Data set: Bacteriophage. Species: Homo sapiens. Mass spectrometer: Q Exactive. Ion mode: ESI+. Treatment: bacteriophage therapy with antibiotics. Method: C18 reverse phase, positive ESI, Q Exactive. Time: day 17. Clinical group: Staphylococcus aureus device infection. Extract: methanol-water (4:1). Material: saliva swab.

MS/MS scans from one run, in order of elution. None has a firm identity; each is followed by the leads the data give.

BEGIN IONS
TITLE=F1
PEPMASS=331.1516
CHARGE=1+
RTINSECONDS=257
331.1525 999 precursor
149.0599 160 C9H9O2+
165.0548 77 C9H9O3+
105.0337 41 C7H5O+
197.0124 30
267.0549 28
215.1050 21 C12H16NaO2+
95.0858 19 C7H11+
81.0702 17 C6H9+
107.0854 17 C8H11+
95.0494 15 C6H7O+
168.1566 14
123.1170 13 C9H15+
161.0945 12 C9H14NaO+
85.0289 11 C4H5O2+
71.0496 11 C4H7O+
323.1463 10
185.1347 10
147.1170 10 C11H15+
77.9236 9
86.1075 9
56.0156 8
END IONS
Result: Ion C17H24NaO5+, likely [M+Na]+ of C17H24O5; structure open. This scan alone may not settle the call.

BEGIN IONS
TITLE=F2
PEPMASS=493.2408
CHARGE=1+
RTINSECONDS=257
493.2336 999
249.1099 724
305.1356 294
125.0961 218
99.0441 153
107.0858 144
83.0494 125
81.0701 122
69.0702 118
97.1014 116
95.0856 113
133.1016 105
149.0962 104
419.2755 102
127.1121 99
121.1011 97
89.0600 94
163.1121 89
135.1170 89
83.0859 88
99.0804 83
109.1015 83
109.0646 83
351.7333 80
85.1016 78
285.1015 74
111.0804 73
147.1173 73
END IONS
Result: Small ions: 163.1121 C11H15O+, 149.0962 C10H13O+, 147.1173 C11H15+, 135.1170 C10H15+, 133.1016 C10H13+, 127.1121 C8H15O+, 125.0961 C8H13O+, 121.1011 C9H13+, 111.0804 C7H11O+, 109.1015 C8H13+, 109.0646 C7H9O+, 107.0858 C8H11+, 99.0804 C6H11O+, 99.0441 C5H7O2+, 97.1014 C7H13+, 95.0856 C7H11+, 89.0600 C4H9O2+, 85.1016 C6H13+, 83.0859 C6H11+, 83.0494 C5H7O+, 81.0701 C6H9+, 69.0702 C5H9+. Tentative formulas, best first: C24H38NaO9+ (96% of fragment height).

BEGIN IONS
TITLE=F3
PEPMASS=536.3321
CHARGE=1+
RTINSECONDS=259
184.0735 999 C5H15NO4P+
104.1071 387 C5H14NO+
86.0966 121 C5H12N+
518.3210 93
125.0001 40 C2H6O4P+
60.0814 29
478.2917 25
81.0702 20
188.0926 19
71.0493 17
59.0499 15
END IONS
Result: A weak lead: LPC 18:2;O, C26H50NO8P, [M+H]+.

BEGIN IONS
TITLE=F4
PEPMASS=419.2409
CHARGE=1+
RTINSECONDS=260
419.2388 999 precursor
303.1570 706 C16H24NaO4+
361.2357 232 C20H34NaO4+ (C2H2O2 lost)
361.1974 148
401.2685 83
345.1673 80 C18H26NaO5+ (C4H10O lost)
93.0699 52 C7H9+
343.1872 49 C19H28NaO4+ (C3H8O2 lost)
107.0857 40 C8H11+
69.0702 39 C5H9+
291.1933 39 C16H28NaO3+
97.0651 38 C6H9O+
147.1167 37 C11H15+
89.0593 37
318.1374 35
175.1124 35 C12H15O+
277.1424 34
111.0805 33 C7H11O+
135.0806 32 C9H11O+
211.0245 31
149.0598 31 C9H9O2+
319.1947 30
95.0859 30 C7H11+
125.0962 29 C8H13O+
183.1014 29 C10H15O3+
139.1122 29 C9H15O+
127.1122 29 C8H15O+
83.0854 29 C6H11+
END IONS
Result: Ion formula probably C22H36NaO6+. This scan alone may not settle the call.

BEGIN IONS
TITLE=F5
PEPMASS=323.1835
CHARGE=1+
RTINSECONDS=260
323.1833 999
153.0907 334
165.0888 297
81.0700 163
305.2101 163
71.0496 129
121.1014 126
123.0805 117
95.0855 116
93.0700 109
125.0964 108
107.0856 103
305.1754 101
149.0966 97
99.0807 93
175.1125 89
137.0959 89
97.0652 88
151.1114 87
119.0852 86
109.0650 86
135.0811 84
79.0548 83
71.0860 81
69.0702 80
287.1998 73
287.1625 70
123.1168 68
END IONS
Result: Losses from the precursor: 2 H2O to 287.1625. Small ions: 151.1114 C10H15O+, 137.0959 C9H13O+, 125.0964 C8H13O+, 123.1168 C9H15+, 123.0805 C8H11O+, 121.1014 C9H13+, 119.0852 C9H11+, 109.0650 C7H9O+, 107.0856 C8H11+, 99.0807 C6H11O+, 97.0652 C6H9O+, 95.0855 C7H11+, 93.0700 C7H9+, 81.0700 C6H9+, 79.0548 C6H7+, 71.0860 C5H11+, 71.0496 C4H7O+, 69.0702 C5H9+.

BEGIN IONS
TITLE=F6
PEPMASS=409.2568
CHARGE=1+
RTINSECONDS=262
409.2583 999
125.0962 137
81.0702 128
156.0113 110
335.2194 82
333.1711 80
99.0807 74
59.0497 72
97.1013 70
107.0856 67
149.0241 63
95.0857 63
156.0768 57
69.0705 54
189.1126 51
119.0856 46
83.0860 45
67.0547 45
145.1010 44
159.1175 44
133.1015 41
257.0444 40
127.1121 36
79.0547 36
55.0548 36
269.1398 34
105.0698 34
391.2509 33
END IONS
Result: Small ions: 156.0768 C6H10N3O2+, 145.1010 C11H13+, 133.1015 C10H13+, 127.1121 C8H15O+, 125.0962 C8H13O+, 119.0856 C9H11+, 107.0856 C8H11+, 105.0698 C8H9+, 99.0807 C6H11O+, 97.1013 C7H13+, 95.0857 C7H11+, 83.0860 C6H11+, 81.0702 C6H9+, 79.0547 C6H7+, 67.0547 C5H7+.

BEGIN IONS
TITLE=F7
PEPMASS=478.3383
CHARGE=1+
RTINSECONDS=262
316.2849 999 C18H38NO3+
60.0449 784 C2H6NO+
478.3387 350 precursor
280.2635 224 C18H34NO+
298.2736 167 C18H36NO2+
85.0286 86 C4H5O2+
81.0702 79 C6H9+
95.0856 71 C7H11+
460.3270 59 C24H46NO7+ (H2O lost)
67.0546 58 C5H7+
102.0550 56 C4H8NO2+
93.0699 55 C7H9+
104.0711 54 C4H10NO2+
74.0604 49 C3H8NO+
206.1014 45
358.2944 44 C20H40NO4+
107.0860 43 C8H11+
224.1135 37
69.0704 37
125.0957 36
262.2539 36
57.0705 36
79.0544 34
84.0445 33
56.0500 33
163.0394 32
119.0860 32
97.1013 32
END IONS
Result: A weak lead: HexCer 18:0;O2, C24H47NO8, [M+H]+.

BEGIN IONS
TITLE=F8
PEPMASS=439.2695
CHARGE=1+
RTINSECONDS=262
125.0962 999 C8H13O+
97.1013 898 C7H13+
439.2707 834 precursor
189.1123 695 C9H17O4+
81.0701 680 C6H9+
107.0856 516 C8H11+
67.0547 498 C5H7+
93.0700 436 C7H9+
83.0857 365 C6H11+
149.1328 345 C11H17+
227.1270 324 C12H19O4+
55.0548 250 C4H7+
79.0547 231 C6H7+
121.1013 226 C9H13+
233.0785 216
69.0704 200 C5H9+
95.0857 172 C7H11+
111.0805 172 C7H11O+
109.1013 170 C8H13+
159.1171 139 C12H15+
91.0543 132 C7H7+
133.1014 123 C10H13+
163.0760 123 C10H11O2+
195.1377 105 C12H19O2+
131.0858 102 C10H11+
381.0957 97
135.1170 96 C10H15+
171.1016 94 C9H15O3+
END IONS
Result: Ion formula probably C24H39O7+.

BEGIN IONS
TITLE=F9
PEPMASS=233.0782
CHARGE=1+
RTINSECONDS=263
233.0786 999 precursor
121.1013 228 C9H13+
135.1168 207
95.0857 124 C7H11+
149.1327 96
81.0701 92 C6H9+
133.1012 77
79.0545 76 C6H7+
107.0855 76 C8H11+
67.0546 75 C5H7+
117.0698 75 C9H9+
131.0855 70 C10H11+
93.0700 67 C7H9+
135.0439 67 C8H7O2+ (C3H7NaO2 lost)
105.0698 58 C8H9+
91.0541 57 C7H7+
169.1010 56
159.1172 55
215.1802 54
173.1329 51
215.1441 51
109.1013 50 C8H13+
119.0856 50 C9H11+
147.1170 48
145.1018 45
191.1432 42
175.0753 38 C11H11O2+ (H3NaO2 lost)
123.1172 37
END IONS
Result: Ion C11H14NaO4+, likely [M+Na]+ of C11H14O4; structure open.

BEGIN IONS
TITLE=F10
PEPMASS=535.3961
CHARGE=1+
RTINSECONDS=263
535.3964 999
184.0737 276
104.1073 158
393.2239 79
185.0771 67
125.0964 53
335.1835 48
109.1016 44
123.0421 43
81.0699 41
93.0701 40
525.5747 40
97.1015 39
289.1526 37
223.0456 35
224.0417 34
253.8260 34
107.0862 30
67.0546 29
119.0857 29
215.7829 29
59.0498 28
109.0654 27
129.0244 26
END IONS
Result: Small ions: 125.0964 C8H13O+, 119.0857 C9H11+, 109.1016 C8H13+, 109.0654 C7H9O+, 104.1073 C5H14NO+, 97.1015 C7H13+, 93.0701 C7H9+, 81.0699 C6H9+, 67.0546 C5H7+. Often a marker: 104.1073 (choline); isomers are possible.

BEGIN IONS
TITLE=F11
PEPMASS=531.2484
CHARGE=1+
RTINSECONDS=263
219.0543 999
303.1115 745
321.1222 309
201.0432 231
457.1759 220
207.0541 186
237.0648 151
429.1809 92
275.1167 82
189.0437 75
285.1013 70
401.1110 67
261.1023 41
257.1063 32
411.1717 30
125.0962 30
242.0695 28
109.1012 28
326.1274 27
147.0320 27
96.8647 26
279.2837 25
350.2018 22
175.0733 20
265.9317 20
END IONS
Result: Tentative formulas, best first: C23H39N4O8S+ (90% of fragment height).

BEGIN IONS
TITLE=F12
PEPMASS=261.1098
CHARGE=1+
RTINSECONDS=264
261.1092 999 precursor
243.2112 238
121.1014 148 C9H13+
147.1170 142 C11H15+
95.0857 141 C7H11+
133.1012 115 C10H13+
119.0857 112 C9H11+
159.1170 108 C12H15+
81.0701 102 C6H9+
107.0857 92 C8H11+
105.0700 91 C8H9+
131.0856 91 C10H11+
135.1171 89 C10H15+
145.1012 88 C11H13+
93.0700 88 C7H9+
161.1329 79
201.1636 72
67.0547 68 C5H7+
243.1752 66
173.1325 65
175.1484 64
149.1329 63 C11H17+
79.0543 55 C6H7+
109.1014 55 C8H13+
187.1485 54
69.0701 54 C5H9+
85.0648 54 C5H9O+
177.1275 40 C12H17O+ (CHNaO3 lost)
END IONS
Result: Ion C13H18NaO4+, likely [M+Na]+ of C13H18O4; structure open. This scan alone may not settle the call.

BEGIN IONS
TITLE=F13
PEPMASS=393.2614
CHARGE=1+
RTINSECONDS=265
393.2641 999 precursor
319.2243 319
205.1226 153 C13H17O2+
223.1328 137 C13H19O3+
183.1381 65 C11H19O2+
99.0443 64 C5H7O2+
107.0856 52 C8H11+
163.1122 50 C11H15O+
57.0705 50 C4H9+
95.0855 49 C7H11+
69.0702 48 C5H9+
121.1016 46 C9H13+
125.0968 46 C8H13O+
135.0809 44 C9H11O+
133.1012 42 C10H13+
93.0703 42 C7H9+
83.0858 42 C6H11+
375.2139 41
96.0446 40
145.1013 40 C11H13+
149.0962 39 C10H13O+
165.1275 38 C11H17O+
109.1015 38 C8H13+
137.0958 34 C9H13O+
277.1756 33
375.2560 33
141.0908 32 C8H13O2+
111.1166 32 C8H15+
END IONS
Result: Ion formula probably C23H37O5+.

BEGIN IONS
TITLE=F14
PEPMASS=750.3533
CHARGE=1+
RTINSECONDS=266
253.1589 999 C18H21O+
95.0493 986 C6H7O+
313.1801 729 C20H25O3+
195.1170 521 C15H15+
211.1484 420 C16H19+
129.0704 250 C10H9+
169.1014 241 C13H13+
131.0858 235 C10H11+
91.0544 221 C7H7+
167.0855 220 C13H11+
117.0699 208 C9H9+
373.2009 197 C22H29O5+
93.0700 196 C7H9+
235.1495 188
83.0493 163 C5H7O+
143.0856 162 C11H11+
67.0547 154 C5H7+
105.0700 143 C8H9+
79.0546 139 C6H7+
193.1015 137 C15H13+
133.1011 132 C10H13+
271.1693 125 C18H23O2+
173.0960 122 C12H13O+
155.0857 118 C12H11+
183.1168 115 C14H15+
181.1012 112 C14H13+
147.0807 110 C10H11O+
145.1013 105 C11H13+
END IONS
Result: Ion C34H56NO17+, likely [M+NH4]+ of C34H52O17; structure open.

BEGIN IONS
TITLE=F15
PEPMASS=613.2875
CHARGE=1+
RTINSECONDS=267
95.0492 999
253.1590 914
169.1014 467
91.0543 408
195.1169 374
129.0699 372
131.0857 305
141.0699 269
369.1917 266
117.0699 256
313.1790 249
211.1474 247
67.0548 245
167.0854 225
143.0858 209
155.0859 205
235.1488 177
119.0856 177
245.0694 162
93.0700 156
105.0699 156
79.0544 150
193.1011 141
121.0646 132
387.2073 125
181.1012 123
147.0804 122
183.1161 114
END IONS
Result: Small ions: 169.1014 C13H13+, 155.0859 C12H11+, 143.0858 C11H11+, 141.0699 C11H9+, 131.0857 C10H11+, 129.0699 C10H9+, 121.0646 C8H9O+, 119.0856 C9H11+, 117.0699 C9H9+, 105.0699 C8H9+, 95.0492 C6H7O+, 93.0700 C7H9+, 91.0543 C7H7+, 79.0544 C6H7+, 67.0548 C5H7+. Often a marker: 91.0543 (benzyl or tropylium); isomers are possible.
